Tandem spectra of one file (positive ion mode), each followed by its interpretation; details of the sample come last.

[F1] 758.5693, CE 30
abundant (>33%): m/z 184.0733
less abundant (8-33%): m/z 86.0964 [C5H12N+]
low abundance (<8%): m/z 124.9997 / 758.5681 [C40H82NNaO8P+ (precursor)]
Annotation: Best ion formula, uncertain: C40H82NNaO8P+. Another ion of the same compound would help confirm this. Confidence 0.75. Retention 298 s.

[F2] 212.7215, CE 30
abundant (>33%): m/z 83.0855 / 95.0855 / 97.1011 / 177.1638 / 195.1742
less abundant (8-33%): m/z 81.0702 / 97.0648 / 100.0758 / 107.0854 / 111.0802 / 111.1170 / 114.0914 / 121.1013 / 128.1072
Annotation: Unknown. Retention 148 s.

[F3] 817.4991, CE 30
abundant (>33%): m/z 120.9661 / 337.2736 [C21H37O3+] / 457.2324 [C21H39NaO7P+] / 481.2321 [C23H39NaO7P+]
less abundant (8-33%): m/z 81.0698 [C6H9+] / 95.0855 [C7H11+] / 195.0031 [C3H9NaO6P+] / 359.2545 [C21H36NaO3+] / 361.2731 [C23H37O3+] / 383.2560 / 817.4971 [C44H75NaO10P+ (precursor)]
low abundance (<8%): m/z 91.0544 [C7H7+] / 93.0698 [C7H9+] / 133.1014 [C10H13+]
Annotation: Best ion formula, uncertain: C44H75NaO10P+. Retention 230 s.

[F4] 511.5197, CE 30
abundant (>33%): m/z 256.2633 [C16H34NO+]
low abundance (<8%): m/z 88.0756 / 102.0913
Annotation: Composition C32H67N2O2+; not identified further. Confidence 1.00. Retention 135 s.

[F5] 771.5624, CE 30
abundant (>33%): m/z 184.0732 [C5H15NO4P+]
less abundant (8-33%): m/z 185.0766 / 630.5440 [C40H72NO4+]
low abundance (<8%): m/z 86.0964 [C5H12N+] / 95.0854 / 104.1069 / 124.9997 [C2H6O4P+] / 341.3040 / 342.3086 / 343.3110 / 628.5380 / 629.5399
Annotation: Best ion formula, uncertain: C42H80N2O8P+. Confidence 0.79. The spectrum may be mixed. Retention 339 s.

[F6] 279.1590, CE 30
abundant (>33%): m/z 149.0233 [C8H5O3+]
low abundance (<8%): m/z 80.9478 / 205.0862
Annotation: Tentatively Dibutyl phthalate, CCCCOC(=O)c1ccccc1C(=O)OCCCC or a related isomer (C16H22O4, [M+H]+). Confidence 0.57. Retention 170 s.
Chance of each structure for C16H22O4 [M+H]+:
  Dibutyl phthalate, CCCCOC(=O)c1ccccc1C(=O)OCCCC 0.44
  Diisobutyl phthalate, CC(C)COC(=O)c1ccccc1C(=O)OCC(C)C 0.04
  Butyl isobutyl phthalate, CCCCOC(=O)c1ccccc1C(=O)OCC(C)C 0.03
  Octyl hydrogen phthalate, CCCCCCCCOC(=O)c1ccccc1C(=O)O 0.03
  something else 0.46

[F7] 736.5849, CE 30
abundant (>33%): m/z 184.0732 [C5H15NO4P+]
less abundant (8-33%): m/z 86.0964 [C5H12N+] / 736.5845 [C40H83NO8P+ (precursor)]
low abundance (<8%): m/z 104.1069 / 124.9998 [C2H6O4P+] / 186.0776
Annotation: Tentatively the lipid PC O-32:0;O (C40H82NO8P, [M+H]+). Confidence 0.81. Retention 295 s.

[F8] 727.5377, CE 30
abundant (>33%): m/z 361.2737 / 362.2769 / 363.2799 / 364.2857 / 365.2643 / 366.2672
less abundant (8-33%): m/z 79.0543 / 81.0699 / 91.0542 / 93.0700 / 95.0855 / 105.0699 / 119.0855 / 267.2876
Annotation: Fragments with one fitting formula: 119.0855 C9H11+, 105.0699 C8H9+, 95.0855 C7H11+, 93.0700 C7H9+, 91.0542 C7H7+, 81.0699 C6H9+, 79.0543 C6H7+. Candidate ion formulas, none certain: C40H76N2O7P+, score 0.25. Retention 316 s.

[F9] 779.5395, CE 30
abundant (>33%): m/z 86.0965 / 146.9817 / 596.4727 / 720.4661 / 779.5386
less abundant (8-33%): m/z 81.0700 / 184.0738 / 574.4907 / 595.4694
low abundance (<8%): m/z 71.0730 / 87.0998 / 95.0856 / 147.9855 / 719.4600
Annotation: Probably PC 34:3, C42H78NO8P, as [M+Na]+. The selected precursor is its M+1 isotope peak. Confidence 0.88. Retention 269 s.

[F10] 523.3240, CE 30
abundant (>33%): m/z 523.3239 [C27H48NaO8+ (precursor)]
less abundant (8-33%): m/z 463.3036 [C25H44NaO6+]
low abundance (<8%): m/z 136.9255 / 197.1631 / 219.0357 / 365.2675 [C22H37O4+] / 381.2986 [C21H42NaO4+] / 403.2811 [C23H40NaO4+]
Annotation: Ion C27H48NaO8+, likely [M+Na]+ of C27H48O8; structure open. Confidence 0.96. Retention 175 s.
Chance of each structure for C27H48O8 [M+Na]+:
  2,3-diacetyloxypropyl 12-acetyloxyoctadecanoate, CCCCCCC(CCCCCCCCCCC(=O)OCC(COC(C)=O)OC(C)=O)OC(C)=O 0.30
  1,3-diacetyloxypropan-2-yl 12-acetyloxyoctadecanoate, CCCCCCC(CCCCCCCCCCC(=O)OC(COC(C)=O)COC(C)=O)OC(C)=O 0.13
  CCCCCCCC(CCCCCCCCCC(=O)OCC(COC(C)=O)OC(C)=O)OC(C)=O 0.10
  2,3-diacetyloxypropyl 10-acetyloxyoctadecanoate, CCCCCCCCC(CCCCCCCCC(=O)OCC(COC(C)=O)OC(C)=O)OC(C)=O 0.05
  2,3-diacetyloxypropyl 3-acetyloxyoctadecanoate, CCCCCCCCCCCCCCCC(CC(=O)OCC(COC(C)=O)OC(C)=O)OC(C)=O 0.04
  something else 0.38

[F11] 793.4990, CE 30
abundant (>33%): m/z 337.2733 [C21H37O3+] / 457.2319 [C21H39NaO7P+]
less abundant (8-33%): m/z 120.9661 / 359.2554 [C21H36NaO3+] / 793.4976 [C42H75NaO10P+ (precursor)]
low abundance (<8%): m/z 81.0699 [C6H9+] / 83.0856 / 93.0696 / 95.0855 [C7H11+] / 97.1009 / 109.1013 / 123.1168 / 195.0032 / 439.2205
Annotation: Ion C42H75NaO10P+, likely [M+Na]+ of C42H75O10P; structure open. Confidence 0.73. Retention 233 s.

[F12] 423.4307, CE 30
abundant (>33%): m/z 84.0808 [C5H10N+] / 123.1168 [C9H15+] / 423.4307 [C27H55N2O+ (precursor)]
less abundant (8-33%): m/z 284.2948 [C18H38NO+] / 350.3426 [C23H44NO+] / 406.4041 [C27H52NO+]
low abundance (<8%): m/z 80.9477 / 81.0696 / 219.0128
Annotation: [M+H]+ of C27H54N2O; probably N-(2,2,6,6-tetramethylpiperidin-4-yl)octadecanamide, CCCCCCCCCCCCCCCCCC(=O)NC1CC(C)(C)NC(C)(C)C1 or a near isomer. Confidence 0.72. Retention 153 s.
Chance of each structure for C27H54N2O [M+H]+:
  N-(2,2,6,6-tetramethylpiperidin-4-yl)octadecanamide, CCCCCCCCCCCCCCCCCC(=O)NC1CC(C)(C)NC(C)(C)C1 0.72
  something else 0.28

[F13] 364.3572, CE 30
abundant (>33%): m/z 364.3571 [C24H46NO+ (precursor)]
less abundant (8-33%): m/z 83.0855 [C6H11+] / 100.1120 [C6H14N+]
low abundance (<8%): m/z 80.9479 / 81.0698 [C6H9+] / 95.0856 [C7H11+] / 97.1010 [C7H13+] / 100.0752 [C5H10NO+] / 111.1164 [C8H15+] / 128.1064 [C7H14NO+] / 135.1167 [C10H15+] / 219.0111 / 247.2408 / 282.2793 [C18H36NO+]
Annotation: Ion C24H46NO+, likely [M+H]+ of C24H45NO; structure open. Confidence 0.86. Retention 214 s.

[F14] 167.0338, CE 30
abundant (>33%): m/z 149.0233 [C8H5O3+]
low abundance (<8%): m/z 84.9597 / 121.0283 / 125.0903 / 167.0339 [C8H7O4+ (precursor)]
Annotation: Best ion formula, uncertain: C8H7O4+. May be an in-source fragment. Confidence 0.73. Retention 205 s.

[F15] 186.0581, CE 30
abundant (>33%): m/z 186.0580 [C8H12NO2S+ (precursor)]
low abundance (<8%): m/z 93.0573 [C6H7N+•] / 106.0651 [C7H8N+] / 168.0476 [C8H10NOS+]
Annotation: Best ion formula, uncertain: C8H12NO2S+. This spectrum alone may not be enough to confirm it. Confidence 0.82. Retention 347 s.

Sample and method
Species: Homo sapiens
Acquired on: Thermo Q Exactive HF hybrid Orbitrap
Genotype: HADHA knockout
Mass range: lowmz
Time: 6 days
Treatment: fatty acid supplementation
Method: reversed phase C18, positive mode
Material: iPSC-derived cardiomyocytes
Project: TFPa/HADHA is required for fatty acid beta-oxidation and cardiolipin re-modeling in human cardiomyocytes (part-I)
